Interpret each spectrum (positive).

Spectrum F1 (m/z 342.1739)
strong (>30%): 86.0966 [C5H12N+] 116.0707 [C5H10NO2+] 143.0856 [C11H11+] 185.1327 [C14H17+] 199.1808 203.1433 [C14H19O+] 205.0499
medium (5-30%): 70.0655 [C4H8N+] 105.0700 [C8H9+] 119.0857 [C9H11+] 132.0809 [C9H10N+] 145.1014 [C11H13+] 157.1014 [C12H13+] 175.1483 [C13H19+] 183.1170 [C14H15+] 221.1539 [C14H21O2+] 222.0765 [C11H12NO4+] 342.1750 [C17H28NO4S+ (precursor)]
Annotation: Best ion formula, uncertain: C17H28NO4S+. Another ion of the same compound would help confirm this. Retention 7.9 min.

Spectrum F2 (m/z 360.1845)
strong (>30%): 72.0811 [C4H10N+] 143.0857 [C11H11+] 145.1013 [C11H13+] 157.1014 [C12H13+] 175.1484 [C13H19+] 183.1171 [C14H15+] 185.1327 [C14H17+] 201.1250 203.1433 [C14H19O+] 217.1050 [C14H17S+] 342.1739 [C17H28NO4S+ loss of H2O]
medium (5-30%): 105.0700 [C8H9+] 119.0856 [C9H11+] 131.0856 [C10H11+] 147.0806 [C10H11O+] 155.0857 [C12H11+] 221.1539 [C14H21O2+] 235.1155 [C14H19OS+]
Annotation: Best ion formula, uncertain: C17H30NO5S+. Retention 7.8 min.

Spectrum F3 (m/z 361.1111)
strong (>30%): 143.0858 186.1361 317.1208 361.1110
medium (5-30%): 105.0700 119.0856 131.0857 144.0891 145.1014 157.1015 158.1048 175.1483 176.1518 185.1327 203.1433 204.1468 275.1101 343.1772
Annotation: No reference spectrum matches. No confident formula. Mass differences fit CO2 to 317.1208, C3H2O3 to 275.1101. Fragments with one fitting formula: 157.1015 C12H13+, 145.1014 C11H13+, 143.0858 C11H11+, 131.0857 C10H11+, 119.0856 C9H11+, 105.0700 C8H9+. Retention 7.8 min.

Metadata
Species: Solanum lycopersicum
Mass spectrometer: Q Exactive
Study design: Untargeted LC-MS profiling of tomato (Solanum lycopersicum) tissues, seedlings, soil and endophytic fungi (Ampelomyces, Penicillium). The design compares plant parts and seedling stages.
This injection: material: Core; extract: methanol-water (1:1); method: Scherzo column, positive ESI, Q Exactive
Data set: Tomato Endophyte Positive Mode
Keywords: Tomato, Endophyte
